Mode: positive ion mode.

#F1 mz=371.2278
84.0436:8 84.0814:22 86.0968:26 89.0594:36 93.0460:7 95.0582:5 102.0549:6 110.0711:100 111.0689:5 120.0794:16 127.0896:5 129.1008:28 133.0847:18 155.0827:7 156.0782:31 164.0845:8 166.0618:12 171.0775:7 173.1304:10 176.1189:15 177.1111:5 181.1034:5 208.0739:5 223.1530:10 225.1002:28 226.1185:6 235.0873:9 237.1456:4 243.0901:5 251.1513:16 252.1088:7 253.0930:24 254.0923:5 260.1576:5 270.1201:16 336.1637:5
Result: Fragments with one fitting formula: 102.0549 C4H8NO2+, 89.0594 C4H9O2+, 86.0968 C5H12N+, 84.0814 C5H10N+. No formula scored well. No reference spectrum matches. RT = 200 s

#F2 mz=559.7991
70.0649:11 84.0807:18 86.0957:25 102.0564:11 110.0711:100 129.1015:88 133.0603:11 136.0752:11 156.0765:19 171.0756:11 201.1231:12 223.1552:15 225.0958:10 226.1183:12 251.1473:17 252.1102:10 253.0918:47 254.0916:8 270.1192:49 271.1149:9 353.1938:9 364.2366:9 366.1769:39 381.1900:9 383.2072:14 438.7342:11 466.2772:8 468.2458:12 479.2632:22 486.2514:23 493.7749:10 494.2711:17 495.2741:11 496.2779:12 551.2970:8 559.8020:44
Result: Fragments with one fitting formula: 102.0564 C4H8NO2+, 86.0957 C5H12N+, 84.0807 C5H10N+, 70.0649 C4H8N+. No formula scored well. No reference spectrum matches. RT = 204 s

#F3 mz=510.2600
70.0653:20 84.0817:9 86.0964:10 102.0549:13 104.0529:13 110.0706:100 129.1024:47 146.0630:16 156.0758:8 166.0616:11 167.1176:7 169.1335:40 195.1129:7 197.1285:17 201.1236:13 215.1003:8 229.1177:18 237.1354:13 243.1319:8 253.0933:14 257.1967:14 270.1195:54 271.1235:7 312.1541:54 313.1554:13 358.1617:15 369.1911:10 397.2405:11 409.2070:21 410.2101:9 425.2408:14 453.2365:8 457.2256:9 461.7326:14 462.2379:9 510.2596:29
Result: Fragments with one fitting formula: 102.0549 C4H8NO2+, 86.0964 C5H12N+, 84.0817 C5H10N+, 70.0653 C4H8N+. No formula scored well. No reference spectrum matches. RT = 206 s

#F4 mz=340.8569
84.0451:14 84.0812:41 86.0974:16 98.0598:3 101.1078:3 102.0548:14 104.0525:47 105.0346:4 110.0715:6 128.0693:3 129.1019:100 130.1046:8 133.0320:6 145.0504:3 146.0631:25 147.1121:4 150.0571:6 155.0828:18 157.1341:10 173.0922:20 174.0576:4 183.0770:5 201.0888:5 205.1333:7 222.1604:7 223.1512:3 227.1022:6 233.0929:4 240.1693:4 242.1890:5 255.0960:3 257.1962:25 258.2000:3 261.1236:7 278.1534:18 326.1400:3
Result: Fragments with one fitting formula: 102.0548 C4H8NO2+, 86.0974 C5H12N+, 84.0812 C5H10N+, 84.0451 C4H6NO+. No formula scored well. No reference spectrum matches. RT = 206 s

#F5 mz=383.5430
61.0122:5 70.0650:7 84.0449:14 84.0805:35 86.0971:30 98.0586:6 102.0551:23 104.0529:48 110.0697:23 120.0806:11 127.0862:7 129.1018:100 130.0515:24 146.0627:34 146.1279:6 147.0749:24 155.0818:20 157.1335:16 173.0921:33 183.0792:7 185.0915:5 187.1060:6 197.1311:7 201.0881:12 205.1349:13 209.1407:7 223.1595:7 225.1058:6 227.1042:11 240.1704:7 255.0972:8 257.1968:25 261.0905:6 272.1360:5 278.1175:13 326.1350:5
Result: Fragments with one fitting formula: 146.1279 C6H16N3O+, 120.0806 C8H10N+, 102.0551 C4H8NO2+, 86.0971 C5H12N+, 84.0805 C5H10N+, 84.0449 C4H6NO+, 70.0650 C4H8N+. No formula scored well. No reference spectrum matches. RT = 207 s

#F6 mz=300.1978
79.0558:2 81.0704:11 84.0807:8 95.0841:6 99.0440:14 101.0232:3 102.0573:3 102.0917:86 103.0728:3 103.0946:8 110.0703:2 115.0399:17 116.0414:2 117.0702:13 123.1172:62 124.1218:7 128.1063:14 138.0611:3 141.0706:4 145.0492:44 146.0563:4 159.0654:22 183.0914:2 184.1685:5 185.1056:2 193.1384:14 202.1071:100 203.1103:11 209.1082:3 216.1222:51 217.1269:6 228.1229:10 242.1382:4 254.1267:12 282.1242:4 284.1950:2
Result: Probably not a sample metabolite as such: magnesium adduct ion, MgC12H31NO4Na+. RT = 208 s

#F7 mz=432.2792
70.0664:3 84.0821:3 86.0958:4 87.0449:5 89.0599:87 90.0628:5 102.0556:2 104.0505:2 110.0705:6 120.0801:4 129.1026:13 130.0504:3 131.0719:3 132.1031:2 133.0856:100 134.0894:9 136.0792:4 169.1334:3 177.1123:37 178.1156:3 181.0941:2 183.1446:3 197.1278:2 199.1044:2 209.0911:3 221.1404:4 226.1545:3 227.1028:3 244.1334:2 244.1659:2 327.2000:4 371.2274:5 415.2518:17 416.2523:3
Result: [M+NH4]+ of C18H38O10, probably Nonaethylene glycol, OCCOCCOCCOCCOCCOCCOCCOCCOCCO. RT = 209 s.
Possible structures for C18H38O10 [M+NH4]+ (probability): Nonaethylene glycol, OCCOCCOCCOCCOCCOCCOCCOCCOCCO: 84%; none of these: 16%
Peaks: 87.0449 = C4H7O2+; 89.0599 = C4H9O2+; 133.0856 = C6H13O3+; 177.1123 = C8H17O4+; 371.2274 = C16H35O9+ (loss of C2H7NO); 415.2518 = C18H39O10+ (loss of NH3)

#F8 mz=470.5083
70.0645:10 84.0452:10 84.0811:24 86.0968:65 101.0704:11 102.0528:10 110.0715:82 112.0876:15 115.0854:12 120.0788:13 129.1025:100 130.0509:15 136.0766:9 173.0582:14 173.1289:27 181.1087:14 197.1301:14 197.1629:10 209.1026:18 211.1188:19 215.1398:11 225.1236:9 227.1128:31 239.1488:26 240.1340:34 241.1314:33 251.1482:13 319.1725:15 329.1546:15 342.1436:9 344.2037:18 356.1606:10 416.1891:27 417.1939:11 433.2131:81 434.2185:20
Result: Fragments with one fitting formula: 136.0766 C8H10NO+, 115.0854 C5H11N2O+, 101.0704 C4H9N2O+, 86.0968 C5H12N+, 84.0811 C5H10N+, 84.0452 C4H6NO+, 70.0645 C4H8N+. No formula scored well. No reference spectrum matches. RT = 210 s

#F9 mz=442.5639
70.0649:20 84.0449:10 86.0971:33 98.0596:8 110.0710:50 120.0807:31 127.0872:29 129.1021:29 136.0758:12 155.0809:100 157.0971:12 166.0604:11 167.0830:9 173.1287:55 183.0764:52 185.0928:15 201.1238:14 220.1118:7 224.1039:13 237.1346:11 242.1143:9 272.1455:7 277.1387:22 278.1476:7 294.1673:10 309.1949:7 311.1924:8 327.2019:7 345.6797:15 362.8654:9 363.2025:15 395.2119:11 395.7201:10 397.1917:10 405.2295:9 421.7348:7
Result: Fragments with one fitting formula: 120.0807 C8H10N+, 86.0971 C5H12N+, 84.0449 C4H6NO+, 70.0649 C4H8N+. No formula scored well. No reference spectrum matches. RT = 212 s

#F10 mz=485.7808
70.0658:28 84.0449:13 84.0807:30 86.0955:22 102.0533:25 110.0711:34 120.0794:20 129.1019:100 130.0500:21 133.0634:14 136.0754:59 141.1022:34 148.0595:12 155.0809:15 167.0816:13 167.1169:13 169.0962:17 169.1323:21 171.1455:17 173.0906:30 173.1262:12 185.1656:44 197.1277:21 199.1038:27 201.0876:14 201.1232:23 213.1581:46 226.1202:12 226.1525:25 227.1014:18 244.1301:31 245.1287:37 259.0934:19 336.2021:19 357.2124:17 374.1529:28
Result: Fragments with one fitting formula: 130.0500 C5H8NO3+, 86.0955 C5H12N+, 84.0807 C5H10N+, 84.0449 C4H6NO+, 70.0658 C4H8N+. No formula scored well. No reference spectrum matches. RT = 213 s

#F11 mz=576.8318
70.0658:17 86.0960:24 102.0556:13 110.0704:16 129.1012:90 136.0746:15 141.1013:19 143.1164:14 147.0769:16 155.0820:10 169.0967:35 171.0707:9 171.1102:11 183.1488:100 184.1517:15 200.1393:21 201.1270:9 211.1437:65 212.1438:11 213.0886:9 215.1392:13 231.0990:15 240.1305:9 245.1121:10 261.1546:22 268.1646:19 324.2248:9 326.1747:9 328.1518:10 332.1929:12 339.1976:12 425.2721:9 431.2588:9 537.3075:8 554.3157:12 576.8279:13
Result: Fragments with one fitting formula: 102.0556 C4H8NO2+, 86.0960 C5H12N+, 70.0658 C4H8N+. No formula scored well. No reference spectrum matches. RT = 214 s

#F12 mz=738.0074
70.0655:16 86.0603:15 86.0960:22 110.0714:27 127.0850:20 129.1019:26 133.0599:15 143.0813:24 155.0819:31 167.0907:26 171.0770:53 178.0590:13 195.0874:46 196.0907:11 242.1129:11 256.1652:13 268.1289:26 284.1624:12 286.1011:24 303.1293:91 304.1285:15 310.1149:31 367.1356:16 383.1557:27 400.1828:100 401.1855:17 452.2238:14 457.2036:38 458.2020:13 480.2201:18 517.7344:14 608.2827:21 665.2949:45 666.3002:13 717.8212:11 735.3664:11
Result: Fragments with one fitting formula: 86.0960 C5H12N+, 86.0603 C4H8NO+, 70.0655 C4H8N+. No formula scored well. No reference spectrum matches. RT = 215 s

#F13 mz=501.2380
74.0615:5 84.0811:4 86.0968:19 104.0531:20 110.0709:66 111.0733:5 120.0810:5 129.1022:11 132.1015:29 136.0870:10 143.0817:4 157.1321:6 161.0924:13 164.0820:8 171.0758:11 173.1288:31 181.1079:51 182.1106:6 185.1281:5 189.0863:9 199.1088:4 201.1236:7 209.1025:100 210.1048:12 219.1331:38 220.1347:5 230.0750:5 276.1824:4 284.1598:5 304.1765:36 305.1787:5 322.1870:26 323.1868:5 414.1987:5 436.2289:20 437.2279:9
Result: Fragments with one fitting formula: 120.0810 C8H10N+, 86.0968 C5H12N+. No formula scored well. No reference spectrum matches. RT = 218 s

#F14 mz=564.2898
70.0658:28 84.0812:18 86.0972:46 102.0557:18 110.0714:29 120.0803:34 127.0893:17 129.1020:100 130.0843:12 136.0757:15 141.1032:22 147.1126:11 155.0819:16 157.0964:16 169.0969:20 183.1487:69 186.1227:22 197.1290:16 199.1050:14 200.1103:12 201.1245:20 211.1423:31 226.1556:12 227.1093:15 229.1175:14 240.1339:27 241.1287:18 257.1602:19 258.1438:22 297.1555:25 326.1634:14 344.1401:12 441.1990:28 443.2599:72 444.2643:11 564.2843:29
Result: Fragments with one fitting formula: 141.1032 C7H13N2O+, 102.0557 C4H8NO2+, 86.0972 C5H12N+, 84.0812 C5H10N+, 70.0658 C4H8N+. No formula scored well. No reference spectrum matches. RT = 218 s

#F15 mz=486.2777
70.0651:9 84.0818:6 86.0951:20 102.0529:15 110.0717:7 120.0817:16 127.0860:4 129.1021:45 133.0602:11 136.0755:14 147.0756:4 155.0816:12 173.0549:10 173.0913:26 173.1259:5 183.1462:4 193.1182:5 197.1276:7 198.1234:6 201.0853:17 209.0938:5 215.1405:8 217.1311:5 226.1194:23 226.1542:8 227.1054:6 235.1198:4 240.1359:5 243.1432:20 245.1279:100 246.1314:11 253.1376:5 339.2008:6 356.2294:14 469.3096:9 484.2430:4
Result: Fragments with one fitting formula: 173.0549 C6H9N2O4+, 120.0817 C8H10N+, 86.0951 C5H12N+, 84.0818 C5H10N+, 70.0651 C4H8N+. No formula scored well. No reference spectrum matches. RT = 221 s

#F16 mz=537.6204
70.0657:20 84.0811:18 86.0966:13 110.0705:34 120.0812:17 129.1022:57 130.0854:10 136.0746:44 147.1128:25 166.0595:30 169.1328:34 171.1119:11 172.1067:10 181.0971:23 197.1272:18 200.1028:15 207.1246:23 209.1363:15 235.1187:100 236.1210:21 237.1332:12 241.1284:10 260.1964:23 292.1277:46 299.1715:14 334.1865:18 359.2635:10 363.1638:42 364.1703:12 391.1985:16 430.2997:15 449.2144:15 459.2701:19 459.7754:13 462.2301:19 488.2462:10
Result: Fragments with one fitting formula: 120.0812 C8H10N+, 86.0966 C5H12N+, 84.0811 C5H10N+, 70.0657 C4H8N+. No formula scored well. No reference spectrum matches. RT = 223 s

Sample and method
Source given for the study: food metagenome
Acquired on: maXis
Preparation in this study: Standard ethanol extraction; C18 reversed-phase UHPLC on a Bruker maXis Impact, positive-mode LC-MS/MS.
Material: chicken and gravy baby food
Method: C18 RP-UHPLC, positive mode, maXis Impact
Extract: ethanol
Study: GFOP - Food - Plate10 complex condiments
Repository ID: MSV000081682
